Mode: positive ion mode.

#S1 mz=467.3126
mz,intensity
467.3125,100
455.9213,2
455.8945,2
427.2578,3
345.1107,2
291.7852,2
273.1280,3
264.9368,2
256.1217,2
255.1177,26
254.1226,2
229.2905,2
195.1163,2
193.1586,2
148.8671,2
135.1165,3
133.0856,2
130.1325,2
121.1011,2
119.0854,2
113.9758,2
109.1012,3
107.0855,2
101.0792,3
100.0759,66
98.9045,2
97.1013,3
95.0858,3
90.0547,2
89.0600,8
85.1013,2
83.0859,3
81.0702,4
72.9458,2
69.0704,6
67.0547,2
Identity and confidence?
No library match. Formula: undetermined. Low-mass fragments fit 100.0759 C5H10NO+, 89.0600 C4H9O2+, 81.0702 C6H9+. It comes off at 54.2 min.

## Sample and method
Source: Aspergillus wentii
MS platform: Q Exactive
Project: FAC-MS A terreus
Keywords: FAC-MS
